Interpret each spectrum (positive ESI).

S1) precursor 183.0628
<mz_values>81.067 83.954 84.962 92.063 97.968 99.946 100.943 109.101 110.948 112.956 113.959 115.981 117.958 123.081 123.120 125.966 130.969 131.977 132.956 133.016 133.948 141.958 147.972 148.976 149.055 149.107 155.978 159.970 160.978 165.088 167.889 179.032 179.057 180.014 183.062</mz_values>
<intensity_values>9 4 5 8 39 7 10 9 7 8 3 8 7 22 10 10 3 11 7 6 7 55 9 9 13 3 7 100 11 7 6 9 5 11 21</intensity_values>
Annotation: Reads as inorganic or metal-containing ion. This scan alone may not settle the call. Estimated probability 0.78. Observed at 3.1 min.

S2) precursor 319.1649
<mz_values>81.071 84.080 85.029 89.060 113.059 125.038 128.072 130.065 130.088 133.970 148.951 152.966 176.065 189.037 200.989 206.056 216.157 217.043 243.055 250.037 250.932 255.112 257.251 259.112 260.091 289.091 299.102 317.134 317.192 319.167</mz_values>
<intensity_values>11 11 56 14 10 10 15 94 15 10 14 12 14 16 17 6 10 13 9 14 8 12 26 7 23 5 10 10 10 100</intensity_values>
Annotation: Tentative composition C17H23N2O4+. Observed at 2.9 min.

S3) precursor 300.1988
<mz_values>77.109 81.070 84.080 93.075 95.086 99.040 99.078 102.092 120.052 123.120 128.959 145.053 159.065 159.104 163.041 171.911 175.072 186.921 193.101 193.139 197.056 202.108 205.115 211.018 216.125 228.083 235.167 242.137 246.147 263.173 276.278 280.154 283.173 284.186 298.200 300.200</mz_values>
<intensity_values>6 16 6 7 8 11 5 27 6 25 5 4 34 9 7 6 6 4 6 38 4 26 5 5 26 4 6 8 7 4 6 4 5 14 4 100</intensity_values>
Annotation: Losses from the precursor: NH3 to 283.173. By mass alone: 102.092 C5H12NO+, 95.086 C7H11+, 84.080 C5H10N+, 81.070 C6H9+. Formula: undetermined. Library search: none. Observed at 2.8 min.

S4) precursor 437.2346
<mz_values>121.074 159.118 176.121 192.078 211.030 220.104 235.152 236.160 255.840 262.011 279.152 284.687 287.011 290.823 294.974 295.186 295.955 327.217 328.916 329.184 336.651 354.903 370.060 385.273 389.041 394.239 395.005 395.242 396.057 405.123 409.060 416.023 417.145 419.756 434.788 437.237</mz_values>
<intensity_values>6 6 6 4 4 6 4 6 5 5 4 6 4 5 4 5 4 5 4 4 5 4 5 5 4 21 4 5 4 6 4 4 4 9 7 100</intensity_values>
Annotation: Tentative composition C18H38NaO10+. This ion alone may not settle the call. Observed at 2.9 min.

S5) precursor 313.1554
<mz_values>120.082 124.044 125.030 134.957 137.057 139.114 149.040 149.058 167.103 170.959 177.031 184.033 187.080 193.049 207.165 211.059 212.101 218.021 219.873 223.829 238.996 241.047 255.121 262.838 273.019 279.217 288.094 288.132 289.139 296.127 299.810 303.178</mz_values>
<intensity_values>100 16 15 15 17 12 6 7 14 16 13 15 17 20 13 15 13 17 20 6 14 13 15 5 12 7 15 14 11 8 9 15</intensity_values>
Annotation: Tentative composition C18H21N2O3+. Some main peaks are unassigned, so the spectrum may be mixed. Observed at 3.2 min.

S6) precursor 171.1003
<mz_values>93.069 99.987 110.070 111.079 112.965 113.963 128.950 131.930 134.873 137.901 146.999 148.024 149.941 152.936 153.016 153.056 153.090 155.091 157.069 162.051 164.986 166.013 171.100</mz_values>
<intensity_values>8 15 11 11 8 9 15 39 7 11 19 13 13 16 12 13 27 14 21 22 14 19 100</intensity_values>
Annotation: Losses from the precursor: H2O to 153.090, C2H4O2 to 111.079. Formula: undetermined. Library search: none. Observed at 3.0 min.

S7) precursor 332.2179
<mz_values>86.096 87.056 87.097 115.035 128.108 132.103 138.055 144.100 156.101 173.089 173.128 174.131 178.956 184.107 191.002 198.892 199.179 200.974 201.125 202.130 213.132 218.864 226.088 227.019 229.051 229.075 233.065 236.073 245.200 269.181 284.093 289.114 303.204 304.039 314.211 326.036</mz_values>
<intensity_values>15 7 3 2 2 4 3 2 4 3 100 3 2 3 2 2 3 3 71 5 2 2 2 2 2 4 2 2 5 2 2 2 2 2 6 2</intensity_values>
<assignment>"C5H12N+" "C3H7N2O+" "" "" "" "" "" "" "" "" "C8H17N2O2+" "" "" "" "" "" "" "" "" "" "" "" "" "" "" "" "" "" "" "" "" "" "" "" "" ""</assignment>
Annotation: Tentatively Ser-Ile-Leu, CCC(C)C(NC(=O)C(N)CO)C(=O)NC(CC(C)C)C(=O)O or a related isomer (C15H29N3O5, [M+H]+). Likely class: Carboxylic acids and derivatives. This scan alone may not settle the call. Estimated probability 0.50. Observed at 3.0 min.
Ranked candidates for C15H29N3O5 [M+H]+: Ser-Ile-Ile, CCC(C)C(NC(=O)C(NC(=O)C(N)CO)C(C)CC)C(=O)O 0.14; Ser-Ile-Leu, CCC(C)C(NC(=O)C(N)CO)C(=O)NC(CC(C)C)C(=O)O 0.09; Ser-Leu-Leu, CC(C)CC(NC(=O)C(CC(C)C)NC(=O)C(N)CO)C(=O)O 0.04; Ser-Leu-Ile, CCC(C)C(NC(=O)C(CC(C)C)NC(=O)C(N)CO)C(=O)O 0.03; not listed 0.70

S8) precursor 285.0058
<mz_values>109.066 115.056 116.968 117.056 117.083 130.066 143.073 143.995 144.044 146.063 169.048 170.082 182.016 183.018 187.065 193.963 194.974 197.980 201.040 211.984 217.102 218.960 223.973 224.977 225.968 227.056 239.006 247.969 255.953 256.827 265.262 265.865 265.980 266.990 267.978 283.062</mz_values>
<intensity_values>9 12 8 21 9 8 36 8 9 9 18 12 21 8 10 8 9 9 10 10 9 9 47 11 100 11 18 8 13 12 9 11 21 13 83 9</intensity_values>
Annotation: Losses from the precursor: NH3 to 267.978. Formula: undetermined. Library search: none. Observed at 3.0 min.

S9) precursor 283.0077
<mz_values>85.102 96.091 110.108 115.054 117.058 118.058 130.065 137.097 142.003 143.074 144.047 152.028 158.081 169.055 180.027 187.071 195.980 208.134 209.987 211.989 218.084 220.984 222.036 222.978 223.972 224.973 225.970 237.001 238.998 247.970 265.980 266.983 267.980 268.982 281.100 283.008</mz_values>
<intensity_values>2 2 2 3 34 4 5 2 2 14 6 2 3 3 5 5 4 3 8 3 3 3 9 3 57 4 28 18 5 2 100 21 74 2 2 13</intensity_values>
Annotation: Tentative composition C11H12BrN2O2+. This scan alone may not settle the call. Observed at 3.0 min.

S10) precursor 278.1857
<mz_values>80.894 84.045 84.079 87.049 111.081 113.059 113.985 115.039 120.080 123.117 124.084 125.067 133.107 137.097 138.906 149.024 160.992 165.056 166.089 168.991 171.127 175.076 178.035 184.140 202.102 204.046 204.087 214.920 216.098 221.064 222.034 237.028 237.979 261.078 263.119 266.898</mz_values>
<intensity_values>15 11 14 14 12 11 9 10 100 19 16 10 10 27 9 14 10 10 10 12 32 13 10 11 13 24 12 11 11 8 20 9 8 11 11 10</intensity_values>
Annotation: By mass alone: 137.097 C9H13O+, 123.117 C9H15+, 84.045 C4H6NO+. Formula: undetermined. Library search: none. Observed at 2.9 min.

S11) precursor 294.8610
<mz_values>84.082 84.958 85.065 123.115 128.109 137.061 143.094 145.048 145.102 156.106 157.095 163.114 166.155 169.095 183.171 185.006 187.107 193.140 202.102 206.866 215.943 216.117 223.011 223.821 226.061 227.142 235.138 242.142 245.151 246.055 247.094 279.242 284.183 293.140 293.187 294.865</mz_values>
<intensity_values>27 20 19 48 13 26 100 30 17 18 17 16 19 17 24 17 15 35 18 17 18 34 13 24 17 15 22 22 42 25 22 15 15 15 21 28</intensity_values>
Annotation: By mass alone: 85.065 C5H9O+. Formula: undetermined. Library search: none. Observed at 2.9 min.

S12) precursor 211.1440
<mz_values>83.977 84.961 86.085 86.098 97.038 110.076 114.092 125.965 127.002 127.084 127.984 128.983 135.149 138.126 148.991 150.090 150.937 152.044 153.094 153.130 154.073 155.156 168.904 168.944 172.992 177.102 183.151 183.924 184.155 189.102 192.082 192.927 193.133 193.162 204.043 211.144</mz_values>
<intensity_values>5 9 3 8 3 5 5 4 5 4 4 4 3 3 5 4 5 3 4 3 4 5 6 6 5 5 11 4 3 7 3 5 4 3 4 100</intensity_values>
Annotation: Tentative composition C11H19N2O2+. Observed at 2.8 min.

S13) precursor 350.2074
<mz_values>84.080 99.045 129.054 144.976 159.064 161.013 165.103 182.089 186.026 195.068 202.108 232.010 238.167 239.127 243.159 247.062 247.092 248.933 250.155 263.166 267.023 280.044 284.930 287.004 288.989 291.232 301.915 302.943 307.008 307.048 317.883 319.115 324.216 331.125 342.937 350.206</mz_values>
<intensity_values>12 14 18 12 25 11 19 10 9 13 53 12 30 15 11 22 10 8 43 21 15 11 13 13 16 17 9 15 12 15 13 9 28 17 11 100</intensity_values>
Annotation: Tentative composition C18H28N3O4+. Observed at 3.1 min.

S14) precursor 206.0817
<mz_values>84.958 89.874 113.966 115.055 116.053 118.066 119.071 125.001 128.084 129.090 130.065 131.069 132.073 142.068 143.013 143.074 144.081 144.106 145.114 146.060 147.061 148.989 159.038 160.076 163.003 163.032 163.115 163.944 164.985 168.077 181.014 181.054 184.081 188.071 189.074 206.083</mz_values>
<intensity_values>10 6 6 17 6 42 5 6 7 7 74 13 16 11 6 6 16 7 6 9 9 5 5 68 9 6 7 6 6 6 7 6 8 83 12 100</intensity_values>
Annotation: Losses from the precursor: H2O to 188.071, CH2O2 to 160.076, C2H4O2 to 146.060. Ranked ion formulas (unconfirmed): C11H12NO3+ (44% of fragment height). Top candidate: [M+H]+ of C11H11NO3. If C11H12NO3+: main product ions: 188.071 C11H10NO2+, 160.076 C10H10NO+, 146.060 C9H8NO+, 144.081 C10H10N+, 130.065 C9H8N+, 118.066 C8H8N+, 115.055 C9H7+. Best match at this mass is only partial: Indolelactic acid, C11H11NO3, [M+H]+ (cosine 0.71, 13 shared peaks). Observed at 3.1 min.

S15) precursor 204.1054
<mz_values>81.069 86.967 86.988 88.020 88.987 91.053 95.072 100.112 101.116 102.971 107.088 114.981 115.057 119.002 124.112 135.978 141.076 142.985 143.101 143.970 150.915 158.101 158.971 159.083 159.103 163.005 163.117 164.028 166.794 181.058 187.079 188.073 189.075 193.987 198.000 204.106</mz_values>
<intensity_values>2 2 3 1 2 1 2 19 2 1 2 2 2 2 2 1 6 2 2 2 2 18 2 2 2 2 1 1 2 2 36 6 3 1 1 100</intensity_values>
<assignment>"C6H9+" "" "" "" "" "" "" "C6H14N+" "" "" "" "" "" "" "C8H14N+" "" "" "" "" "" "" "" "" "" "" "" "" "" "" "" "C9H15O2S+" "C8H14NO2S+" "" "" "" "precursor"</assignment>
Annotation: Likely formula C9H17NO2S ([M+H]+, ion C9H18NO2S+). Likely class: Carboxylic acids and derivatives. This scan alone may not settle the call. Estimated probability 0.93. Observed at 3.2 min.
Ranked candidates for C9H17NO2S [M+H]+: 2-pentyl-1,3-thiazolidine-4-carboxylic acid, CCCCCC1NC(C(=O)O)CS1 0.24; 2-pentan-2-yl-1,3-thiazolidine-4-carboxylic acid, CCCC(C)C1NC(C(=O)O)CS1 0.11; CC(C)CCC1NC(C(=O)O)CS1 (in silico) 0.03; not listed 0.62

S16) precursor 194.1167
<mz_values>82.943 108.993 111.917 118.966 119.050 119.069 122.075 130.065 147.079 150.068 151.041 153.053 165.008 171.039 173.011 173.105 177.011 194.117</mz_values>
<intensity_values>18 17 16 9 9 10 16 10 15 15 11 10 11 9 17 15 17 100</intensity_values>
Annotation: Tentative composition C11H16NO2+. This scan alone may not settle the call. Observed at 3.0 min.

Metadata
Sample origin: Homo sapiens
MS platform: maXis 4G
Preparation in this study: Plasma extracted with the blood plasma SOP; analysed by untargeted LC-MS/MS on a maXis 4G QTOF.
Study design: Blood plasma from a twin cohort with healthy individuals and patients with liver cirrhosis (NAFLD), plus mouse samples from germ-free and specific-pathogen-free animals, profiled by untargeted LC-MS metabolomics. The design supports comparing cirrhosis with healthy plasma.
Clinical group: healthy
Material: blood plasma
Dataset: Nobel twin study blood plasma
